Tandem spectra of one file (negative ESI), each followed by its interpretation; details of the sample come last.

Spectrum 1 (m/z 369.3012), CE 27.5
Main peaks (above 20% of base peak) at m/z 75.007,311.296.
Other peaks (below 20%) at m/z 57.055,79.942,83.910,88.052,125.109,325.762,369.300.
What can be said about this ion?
Likely formula C22H42O4 ([M-H]-, ion C22H41O4-).

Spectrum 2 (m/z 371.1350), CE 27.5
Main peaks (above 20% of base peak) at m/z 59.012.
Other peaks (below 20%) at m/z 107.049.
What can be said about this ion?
Ion formula probably C17H23O9-.

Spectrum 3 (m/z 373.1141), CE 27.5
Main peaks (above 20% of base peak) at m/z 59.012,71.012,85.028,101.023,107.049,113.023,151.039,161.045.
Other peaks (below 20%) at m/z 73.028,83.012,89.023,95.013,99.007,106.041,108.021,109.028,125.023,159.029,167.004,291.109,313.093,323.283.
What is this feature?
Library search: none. Formula: undetermined. Losses from the precursor: C2H4O2 to 313.093. Small ions: 108.021 C4H2N3O-, 106.041 C5H4N3-.

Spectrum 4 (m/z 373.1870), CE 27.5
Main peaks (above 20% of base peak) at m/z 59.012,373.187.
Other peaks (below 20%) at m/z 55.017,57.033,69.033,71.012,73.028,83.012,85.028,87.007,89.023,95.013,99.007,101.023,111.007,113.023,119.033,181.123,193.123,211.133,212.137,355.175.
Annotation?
Ion formula probably C18H29O8-. The call may need more than this one scan.

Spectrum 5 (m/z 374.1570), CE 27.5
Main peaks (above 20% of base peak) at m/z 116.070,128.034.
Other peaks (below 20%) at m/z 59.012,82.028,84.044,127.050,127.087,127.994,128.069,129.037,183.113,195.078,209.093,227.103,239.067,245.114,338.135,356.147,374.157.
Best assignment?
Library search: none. Formula: undetermined. Losses from the precursor: C5H7NO3 to 245.114.

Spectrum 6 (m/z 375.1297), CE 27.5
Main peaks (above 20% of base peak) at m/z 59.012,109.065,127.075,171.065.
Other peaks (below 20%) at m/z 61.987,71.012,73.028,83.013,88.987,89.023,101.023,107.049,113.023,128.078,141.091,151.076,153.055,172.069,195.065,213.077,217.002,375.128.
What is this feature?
Likely formula C16H24O10 ([M-H]-, ion C16H23O10-).

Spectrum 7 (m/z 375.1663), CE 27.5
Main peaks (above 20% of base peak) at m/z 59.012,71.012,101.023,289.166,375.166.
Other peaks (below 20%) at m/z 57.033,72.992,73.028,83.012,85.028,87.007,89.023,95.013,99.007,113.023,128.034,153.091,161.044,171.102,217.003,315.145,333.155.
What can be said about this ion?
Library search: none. Formula: undetermined. Losses from the precursor: C2H4O2 to 315.145, C3H2O3 to 289.166.

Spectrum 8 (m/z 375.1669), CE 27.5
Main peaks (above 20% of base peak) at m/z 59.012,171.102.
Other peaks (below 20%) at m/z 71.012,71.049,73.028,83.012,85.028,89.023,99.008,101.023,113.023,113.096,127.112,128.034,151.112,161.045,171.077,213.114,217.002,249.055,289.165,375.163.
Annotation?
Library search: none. Candidate ion formulas, none certain: C18H23N4O5- (score 0.44, explains 93%).

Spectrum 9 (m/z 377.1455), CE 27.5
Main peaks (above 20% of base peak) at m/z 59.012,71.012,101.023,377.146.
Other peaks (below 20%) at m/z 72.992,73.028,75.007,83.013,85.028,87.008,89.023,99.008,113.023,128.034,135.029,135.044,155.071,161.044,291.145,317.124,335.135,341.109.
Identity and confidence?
Likely formula C16H26O10 ([M-H]-, ion C16H25O10-).

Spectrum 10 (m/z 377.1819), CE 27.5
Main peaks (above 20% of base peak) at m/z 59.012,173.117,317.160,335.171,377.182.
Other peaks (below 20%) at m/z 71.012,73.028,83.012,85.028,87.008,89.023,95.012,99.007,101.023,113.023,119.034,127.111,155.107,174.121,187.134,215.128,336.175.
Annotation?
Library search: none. Formula: undetermined. Losses from the precursor: C2H2O to 335.171, C2H4O2 to 317.160.

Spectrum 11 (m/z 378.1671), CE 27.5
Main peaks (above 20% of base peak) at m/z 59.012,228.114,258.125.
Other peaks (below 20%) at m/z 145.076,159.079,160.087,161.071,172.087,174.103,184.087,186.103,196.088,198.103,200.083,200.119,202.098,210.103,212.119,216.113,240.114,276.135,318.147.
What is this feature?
Ion formula probably C18H24N3O6-.
Assigned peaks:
276.135 C14H18N3O3-
258.125 C14H16N3O2-
240.114 C14H14N3O-
228.114 C13H14N3O-

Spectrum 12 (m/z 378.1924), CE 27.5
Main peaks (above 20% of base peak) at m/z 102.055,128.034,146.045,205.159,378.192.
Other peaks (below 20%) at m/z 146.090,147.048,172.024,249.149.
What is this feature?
Likely formula C20H29NO6 ([M-H]-, ion C20H28NO6-).

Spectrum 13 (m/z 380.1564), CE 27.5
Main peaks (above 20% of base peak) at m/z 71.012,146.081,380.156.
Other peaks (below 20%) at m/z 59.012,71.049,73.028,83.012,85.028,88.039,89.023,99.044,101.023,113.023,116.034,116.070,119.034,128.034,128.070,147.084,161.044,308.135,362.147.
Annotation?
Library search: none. Formula: undetermined.

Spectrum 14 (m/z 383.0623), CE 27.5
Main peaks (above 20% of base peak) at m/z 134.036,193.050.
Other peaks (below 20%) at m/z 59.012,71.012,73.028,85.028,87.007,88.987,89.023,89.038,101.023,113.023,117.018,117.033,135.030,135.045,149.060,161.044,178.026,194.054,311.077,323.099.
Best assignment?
Likely formula C16H16O11 ([M-H]-, ion C16H15O11-).

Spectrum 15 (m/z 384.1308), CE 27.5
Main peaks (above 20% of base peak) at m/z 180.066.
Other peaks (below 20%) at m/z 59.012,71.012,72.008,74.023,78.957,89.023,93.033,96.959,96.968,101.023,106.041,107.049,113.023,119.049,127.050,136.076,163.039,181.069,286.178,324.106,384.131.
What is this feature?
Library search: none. Formula: undetermined.

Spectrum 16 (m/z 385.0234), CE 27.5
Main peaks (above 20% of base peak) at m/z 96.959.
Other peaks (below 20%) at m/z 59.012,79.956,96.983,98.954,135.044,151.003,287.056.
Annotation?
Ion formula probably C15H13O10S-.

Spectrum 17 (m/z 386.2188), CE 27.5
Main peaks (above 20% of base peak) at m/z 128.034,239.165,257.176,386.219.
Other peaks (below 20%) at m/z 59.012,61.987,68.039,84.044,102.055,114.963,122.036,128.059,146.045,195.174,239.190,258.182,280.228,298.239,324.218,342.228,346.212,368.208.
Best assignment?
Ion formula probably C19H32NO7-.
Assigned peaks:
386.219 C19H32NO7- (precursor)
368.208 C19H30NO6-
298.239 C17H32NO3-
280.228 C17H30NO2-
257.176 C14H25O4-
239.165 C14H23O3-

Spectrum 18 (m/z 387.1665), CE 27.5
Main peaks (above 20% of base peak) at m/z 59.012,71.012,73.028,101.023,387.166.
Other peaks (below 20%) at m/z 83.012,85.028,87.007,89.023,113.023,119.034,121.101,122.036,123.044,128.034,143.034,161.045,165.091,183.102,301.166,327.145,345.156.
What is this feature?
Ion formula probably C18H27O9-. The call may need more than this one scan.

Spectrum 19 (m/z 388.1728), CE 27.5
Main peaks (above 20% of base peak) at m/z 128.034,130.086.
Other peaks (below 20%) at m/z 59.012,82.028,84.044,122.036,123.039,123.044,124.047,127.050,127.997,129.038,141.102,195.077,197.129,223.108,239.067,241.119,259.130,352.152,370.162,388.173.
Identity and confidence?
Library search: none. Formula: undetermined. Losses from the precursor: C5H7NO3 to 259.130. Small ions: 122.036 C5H4N3O-.

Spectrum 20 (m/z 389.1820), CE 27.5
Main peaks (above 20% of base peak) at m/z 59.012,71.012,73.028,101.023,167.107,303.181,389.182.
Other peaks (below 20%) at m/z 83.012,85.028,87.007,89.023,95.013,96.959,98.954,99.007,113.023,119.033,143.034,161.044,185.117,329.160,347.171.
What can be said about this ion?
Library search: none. Formula: undetermined. Losses from the precursor: C2H2O to 347.171, C3H2O3 to 303.181.

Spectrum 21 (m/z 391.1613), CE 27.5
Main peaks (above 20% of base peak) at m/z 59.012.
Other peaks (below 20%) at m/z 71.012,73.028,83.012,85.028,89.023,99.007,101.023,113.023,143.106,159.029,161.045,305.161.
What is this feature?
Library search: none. Candidate ion formulas, none certain: C18H23N4O6- (score 0.08, explains 100%).

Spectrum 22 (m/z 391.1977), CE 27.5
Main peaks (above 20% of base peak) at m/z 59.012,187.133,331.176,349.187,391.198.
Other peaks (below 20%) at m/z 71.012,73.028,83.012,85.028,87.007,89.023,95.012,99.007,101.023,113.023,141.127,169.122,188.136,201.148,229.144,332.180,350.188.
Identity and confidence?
Ion formula probably C18H31O9-. The call may need more than this one scan.

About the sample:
Study organism: Physcomitrium patens
MS platform: Q Exactive
Study: Reference metabolome of Physcomitrium patens, several tissues, redundant spectra removed
